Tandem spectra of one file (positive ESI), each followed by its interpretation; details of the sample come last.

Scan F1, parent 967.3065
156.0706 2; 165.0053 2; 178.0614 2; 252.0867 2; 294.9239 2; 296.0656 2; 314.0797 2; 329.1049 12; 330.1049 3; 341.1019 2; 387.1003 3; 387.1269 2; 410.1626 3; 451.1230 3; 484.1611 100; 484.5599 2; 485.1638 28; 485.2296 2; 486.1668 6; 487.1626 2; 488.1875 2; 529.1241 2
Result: C50H51N2O18+; most likely C25H25NO9 as [2M+H]+. No structure assigned. Another ion of the same compound would help confirm this. Estimated probability 0.72. Elutes at 288 s.

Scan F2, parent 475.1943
121.0751 8; 147.0525 9; 171.0545 12; 175.0538 11; 176.0573 9 C6H10NO5+; 187.0121 7; 188.0673 59; 189.0746 7; 214.0733 7 C9H12NO5+; 215.0459 16; 250.1825 8 C15H24NO2+; 260.1372 12; 261.1395 7; 282.1209 60 C14H17N3NaO2+; 283.1244 13; 310.1181 15; 327.1318 23; 328.1288 100; 329.1320 34; 438.1225 7; 447.1805 11; 475.2000 72 C24H28N4NaO5+ (precursor)
Result: Tentatively CC(C)CC(NC(=O)N1CC(=O)Nc2ccccc21)C(=O)NC(Cc1ccccc1)C(=O)O or a related isomer (C24H28N4O5, [M+Na]+). Estimated probability 0.58. Elutes at 281 s.
Structure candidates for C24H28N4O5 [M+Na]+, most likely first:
0.41 CC(C)CC(NC(=O)N1CC(=O)Nc2ccccc21)C(=O)NC(Cc1ccccc1)C(=O)O
0.10 CCC(C)C(NC(=O)N1CC(=O)Nc2ccccc21)C(=O)NC(Cc1ccccc1)C(=O)O
0.49 other

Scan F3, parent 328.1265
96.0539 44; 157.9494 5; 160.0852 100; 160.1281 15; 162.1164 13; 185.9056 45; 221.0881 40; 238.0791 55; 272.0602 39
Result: Best ion formula, uncertain: C20H19NNaO2+. Another ion of the same compound would help confirm this. Estimated probability 0.63. Elutes at 249 s.

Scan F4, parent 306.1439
118.8919 21; 119.0579 51; 120.9517 17; 121.0724 21; 147.0542 100 C8H7N2O+; 147.8938 8; 148.0609 20 C5H10NO4+; 154.9222 16; 159.9719 20; 192.0754 20 C9H10N3O2+; 210.9495 13; 228.0515 9; 250.8682 14; 271.0268 13; 274.8411 4
Result: Best ion formula, uncertain: C15H20N3O4+. Estimated probability 0.53. Elutes at 246 s.
Structure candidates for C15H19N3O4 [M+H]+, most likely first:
0.35 CC(C)CC(NC(=O)N1CC(=O)Nc2ccccc21)C(=O)O
0.65 other

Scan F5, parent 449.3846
100.1185 10; 101.1159 11; 118.8575 13; 132.8889 12; 143.1185 25 C7H15N2O+; 144.1208 14; 158.9619 7; 161.0692 8; 174.1412 8; 175.0538 10; 201.1482 10; 215.7877 7; 218.0536 6; 225.1973 100 C13H25N2O+; 226.2004 45; 227.2089 16; 256.9134 6; 265.2004 10 C14H25N4O+; 346.9395 7; 395.9952 9; 405.1532 5; 446.0797 6
Result: Best ion formula, uncertain: C26H49N4O2+. Estimated probability 0.59. Elutes at 294 s.

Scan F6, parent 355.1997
115.0345 40; 131.0706 49 C6H11O3+; 135.0979 33; 136.0898 37; 137.0551 38; 144.0804 100 C10H10N+; 165.0563 34 C9H9O3+; 166.0563 36; 170.9952 52; 182.1011 39; 194.0802 41 C10H12NO3+; 212.1331 57; 268.1244 36; 270.1326 35; 280.1299 74; 280.1721 48 C19H22NO+; 294.3528 43; 308.1508 38; 309.1645 39; 310.1686 43; 337.1888 50 C21H25N2O2+; 355.2029 41 C21H27N2O3+ (precursor)
Result: Best ion formula, uncertain: C21H27N2O3+. Estimated probability 0.87. Elutes at 229 s.

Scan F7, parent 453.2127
119.0591 36 C7H7N2+; 119.0743 20; 120.0789 20; 121.0768 30 C7H9N2+; 145.1689 20 C8H21N2+; 147.0552 100 C8H7N2O+; 164.0761 38; 173.1468 20; 175.0482 75; 190.0642 23 C14H8N+; 192.0754 22; 204.0783 25 C10H10N3O2+; 205.0821 19 C7H13N2O5+; 215.0773 20 C7H11N4O4+; 235.0482 22; 259.1440 23 C15H19N2O2+; 260.1370 97; 261.1398 24; 305.1558 21 C21H21O2+; 321.1092 20 C20H17O4+; 345.0875 22; 394.1864 28
Result: Likely CC(C)CC(NC(=O)N1CC(=O)Nc2ccccc21)C(=O)NC(Cc1ccccc1)C(=O)O or a close isomer (C24H28N4O5, [M+H]+). Class: Carboxylic acids and derivatives. Estimated probability 0.82. Elutes at 272 s.
Structure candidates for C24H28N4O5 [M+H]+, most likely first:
0.32 CC(C)CC(NC(=O)N1CC(=O)Nc2ccccc21)C(=O)NC(Cc1ccccc1)C(=O)O
0.21 CCC(C)C(NC(=O)N1CC(=O)Nc2ccccc21)C(=O)NC(Cc1ccccc1)C(=O)O
0.47 other

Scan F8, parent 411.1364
109.8808 1; 120.0795 3; 132.0439 18 C8H6NO+; 133.0472 6; 140.8468 1; 143.0807 2; 146.0611 2; 149.0059 4 C8H5OS+; 160.0770 6 C10H10NO+; 160.1156 1; 172.0408 2; 179.0499 2; 184.1026 1; 186.0941 2; 190.0684 3; 216.0435 2; 218.0635 100 C12H12NOS+; 218.1112 2; 219.0665 14; 220.0631 5; 234.0900 3; 246.0570 1
Result: Tentatively CC1(C)SC2c3ccccc3C(=O)N2C1C(=O)NC(Cc1ccccc1)C(=O)O or a related isomer (C22H22N2O4S, [M+H]+). Estimated probability 0.70. Elutes at 297 s.
Structure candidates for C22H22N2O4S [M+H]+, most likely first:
0.70 CC1(C)SC2c3ccccc3C(=O)N2C1C(=O)NC(Cc1ccccc1)C(=O)O
0.30 other

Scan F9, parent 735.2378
139.1536 16; 168.9638 11 C2HO9+; 183.9785 21; 244.0401 13; 245.1389 19; 261.8270 17; 278.0780 17; 299.0986 13 C10H19O10+; 313.2089 15; 322.0233 15; 349.0741 18; 355.0530 12; 378.2136 14; 378.7634 15; 379.1169 100; 379.3796 12; 380.1332 34; 396.9500 13; 397.1341 15; 398.1405 13; 558.7532 17; 655.0607 12
Result: [2M+Na]+ of C20H20O6; best candidate, uncertain: Conidendrin, COc1cc(C2c3cc(O)c(OC)cc3CC3C(=O)OCC32)ccc1O. Another ion of the same compound would help confirm this. Estimated probability 0.61. Elutes at 261 s.

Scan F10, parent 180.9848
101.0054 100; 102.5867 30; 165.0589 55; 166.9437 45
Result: Best ion formula, uncertain: C2H5N4O2S2+. Some main peaks are unassigned, so the spectrum may be mixed. Elutes at 67 s.

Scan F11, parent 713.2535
106.8929 8; 109.0708 10; 116.0897 7; 122.0375 5; 130.0748 6; 133.0954 9; 137.0592 100 C8H9O2+; 137.0905 6; 138.0595 13; 139.0691 6; 174.0695 6; 187.0744 12 C12H11O2+; 227.0797 8; 232.7655 6; 232.8566 6; 233.0765 6; 247.0780 6 C17H11O2+; 296.1011 5; 308.0266 6; 311.1306 5 C19H19O4+; 366.9154 6; 461.1914 6
Result: Best ion formula, uncertain: C40H41O12+. Another ion of the same compound would help confirm this. Estimated probability 0.70. Elutes at 261 s.

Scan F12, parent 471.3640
123.0557 22 C6H7N2O+; 140.0783 38 C4H11N3NaO+; 182.1258 19 C7H17N3NaO+; 222.1846 27; 247.1436 41; 247.1790 100; 247.9484 20; 248.1843 41; 249.1785 18; 250.1668 21; 250.1975 20; 258.0021 21; 263.1588 17; 265.1954 19; 269.9338 25; 273.0493 21; 305.2362 23 C17H29N4O+; 331.0361 26; 382.0008 19; 388.1797 25; 389.1803 19; 427.0793 21
Result: Likely Dicyclohexylurea, O=C(NC1CCCCC1)NC1CCCCC1 (C13H24N2O, [2M+Na]+). Class: Organic carbonic acids and derivatives. Another ion of the same compound would help confirm this. Estimated probability 0.78. Elutes at 296 s.

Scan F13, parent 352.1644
121.1047 28; 146.0718 30 C8H8N3+; 153.0375 27; 156.9825 29; 159.0785 48 C6H11N2O3+; 161.1115 51; 165.0530 29; 168.9840 24; 187.1102 100; 188.1098 43 C12H14NO+; 214.1005 26; 242.9369 25; 249.1558 29; 306.1226 31 C18H16N3O2+; 308.1379 26 C18H18N3O2+; 324.1510 23; 334.1512 25; 335.1617 29; 336.1345 32 C19H18N3O3+; 337.1364 24; 345.2459 24; 352.1627 40 C20H22N3O3+ (precursor)
Result: Best ion formula, uncertain: C20H22N3O3+. Estimated probability 0.60. Elutes at 220 s.

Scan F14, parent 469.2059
100.0228 16; 117.0028 14; 120.0801 100 C8H10N+; 121.0803 15; 129.0417 15; 130.9205 14; 147.0542 87 C8H7N2O+; 148.0586 16; 166.0850 19; 186.9246 15; 231.1464 28 C9H19N4O3+; 232.1433 17 C13H18N3O+; 241.9271 19; 256.8970 14; 257.0055 17; 259.1439 47; 259.1813 14 C16H23N2O+; 260.1411 51; 282.8978 14; 283.9734 17; 305.1389 17; 305.1649 14
Result: Best ion formula, uncertain: C24H29N4O6+. Estimated probability 0.58. Elutes at 273 s.

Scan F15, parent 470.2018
112.0740 37 C4H11NNaO+; 120.0835 48; 121.0853 35 C5H13O3+; 128.0533 31; 129.0394 34; 147.0621 39; 160.9705 30; 166.0939 48 C6H13N3NaO+; 171.1023 36 C9H15O3+; 214.0367 36; 218.7917 50; 225.0357 42; 231.1558 41; 238.0760 42; 259.1407 62 C13H20N2NaO2+; 260.1433 29; 287.1384 42; 298.0255 34; 298.9332 42; 305.1491 57; 357.0900 37; 470.2065 100 C26H29N3NaO4+ (precursor)
Result: Likely Cc1c(CCC(=O)NCCCn2ccnc2)c(=O)oc2c(C)c3oc4c(c3cc12)CCCC4 (C26H29N3O4, [M+Na]+). Another ion of the same compound would help confirm this. Estimated probability 0.77. Elutes at 276 s.

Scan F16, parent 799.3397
126.0922 5 C7H12NO+; 128.0740 11; 130.0820 10; 132.0479 5; 171.0835 5; 172.1000 5; 215.1135 6; 230.0957 5 C17H12N+; 243.0987 21 C10H15N2O5+; 244.1051 6 C7H18NO8+; 283.1286 6 C13H19N2O5+; 337.6812 5; 354.1652 9; 365.3686 5; 400.1747 100; 401.1797 18; 402.1870 8 C29H24NO+; 402.2809 5 C28H36NO+; 422.1597 6; 475.1955 6; 519.9269 5; 575.2495 5
Result: Best ion formula, uncertain: C44H51N2O12+. Another ion of the same compound would help confirm this. Estimated probability 0.53. Elutes at 284 s.

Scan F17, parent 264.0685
117.0624 19; 120.9759 17; 121.0197 16; 122.0290 14 C3H8NO2S+; 132.0433 100 C8H6NO+; 133.0288 14 C8H5O2+; 133.0472 18; 133.9924 13 C3H4NO3S+; 137.0648 14; 138.0605 18; 160.0756 19 C10H10NO+; 171.0191 18; 178.0367 16; 184.0758 18 C12H10NO+; 185.0830 17; 187.0499 15; 201.9901 16; 214.7508 14; 218.0641 79 C12H12NOS+; 219.0680 19; 220.0625 15; 262.1556 14
Result: Likely CC1(C)SC2c3ccccc3C(=O)N2C1C(=O)O (C13H13NO3S, [M+H]+). Estimated probability 0.71. Elutes at 261 s.
Structure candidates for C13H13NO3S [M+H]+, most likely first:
0.71 CC1(C)SC2c3ccccc3C(=O)N2C1C(=O)O
0.29 other

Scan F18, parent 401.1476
107.0597 100 C6H7N2+; 109.0762 42 C6H9N2+; 110.0813 44; 119.0325 75 C4H7O4+; 121.0756 83 C7H9N2+; 132.0655 72 C5H10NO3+; 149.0705 39 C8H9N2O+; 161.9037 42; 167.0882 45; 178.0760 83; 201.9392 47; 203.1005 39; 207.0862 61; 208.0804 40; 209.0634 41; 223.0872 39 C14H11N2O+; 231.0833 42 C17H11O+; 252.0711 48; 265.0840 58 C17H13O3+; 269.1562 54; 291.0778 43 C17H11N2O3+; 291.1049 51
Result: Likely Cc1c(OCC(=O)NCc2ccccn2)ccc2c(-c3ccccc3)cc(=O)oc12 or a close isomer (C24H20N2O4, [M+H]+). Estimated probability 0.75. Elutes at 274 s.
Structure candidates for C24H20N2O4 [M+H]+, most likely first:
0.43 Cc1c(OCC(=O)NCc2ccccn2)ccc2c(-c3ccccc3)cc(=O)oc12
0.09 Cc1c(OCC(=O)NCc2cccnc2)ccc2c(-c3ccccc3)cc(=O)oc12
0.04 Cc1c(OCC(=O)NCc2ccncc2)ccc2c(-c3ccccc3)cc(=O)oc12
0.44 other

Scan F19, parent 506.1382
177.0631 33; 202.0294 37; 216.0621 33 C10H11NNaO3+; 250.1909 40; 251.1898 40; 279.1174 41; 296.0630 37; 314.0862 32; 323.9831 41; 327.1362 33; 328.1125 32; 330.8618 43; 341.1132 34 C21H18NaO3+; 377.2421 37; 404.0793 33; 409.0904 61; 420.0659 50 C20H15NNaO8+; 422.1660 32 C24H24NO6+; 444.1387 39; 452.1271 33; 504.3294 35; 506.1457 100 C25H25NNaO9+ (precursor)
Result: [M+Na]+ of C25H25NO9; best candidate, uncertain: COc1ccc(C=C2Oc3cc(OCC(=O)N4CCCC4C(=O)O)ccc3C2=O)c(OC)c1OC. Another ion of the same compound would help confirm this. Estimated probability 0.54. Elutes at 286 s.

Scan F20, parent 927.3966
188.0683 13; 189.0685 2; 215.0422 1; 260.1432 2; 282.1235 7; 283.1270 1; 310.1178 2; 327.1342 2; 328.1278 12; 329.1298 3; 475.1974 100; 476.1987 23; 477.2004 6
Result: Tentatively CC(C)CC(NC(=O)N1CC(=O)Nc2ccccc21)C(=O)NC(Cc1ccccc1)C(=O)O or a related isomer (C24H28N4O5, [2M+Na]+). Another ion of the same compound would help confirm this. Estimated probability 0.52. Elutes at 283 s.

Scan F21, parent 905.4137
120.0793 4 C8H10N+; 121.0745 4; 147.0549 4 C8H7N2O+; 157.0903 2; 175.0543 7; 192.0747 13; 204.0727 2; 231.1483 3; 232.1494 3; 259.1463 9; 260.1400 100 C14H18N3O2+; 261.1424 21; 262.1480 4; 287.1354 4; 288.1356 49 C15H18N3O3+; 289.1402 11; 290.1358 3; 305.1508 12; 306.1573 2; 453.2186 2; 475.1843 5; 507.1313 3
Result: Tentatively CC(C)CC(NC(=O)N1CC(=O)Nc2ccccc21)C(=O)NC(Cc1ccccc1)C(=O)O or a related isomer (C24H28N4O5, [2M+H]+). Another ion of the same compound would help confirm this. Estimated probability 0.60. Elutes at 283 s.

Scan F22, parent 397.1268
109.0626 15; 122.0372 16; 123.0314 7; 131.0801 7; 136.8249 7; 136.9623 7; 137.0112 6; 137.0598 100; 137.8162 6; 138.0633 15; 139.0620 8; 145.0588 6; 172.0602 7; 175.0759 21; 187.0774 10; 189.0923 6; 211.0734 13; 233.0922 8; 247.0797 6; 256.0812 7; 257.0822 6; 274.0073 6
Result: Candidate ion formulas, none certain: C17H21N2O9+ 0.09. By mass alone: 131.0801 C5H11N2O2+. Elutes at 261 s.

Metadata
Mass spectrometer: maXis
Preparation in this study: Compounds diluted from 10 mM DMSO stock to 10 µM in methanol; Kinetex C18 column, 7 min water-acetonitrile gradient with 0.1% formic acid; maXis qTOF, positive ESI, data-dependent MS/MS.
This injection: run type: standard; method: Bruker maXis qTOF, positive ESI, C18 reversed phase LC-MS/MS; material: natural product library compound MLS001146619
Project: NIH Natural Products Library
MassIVE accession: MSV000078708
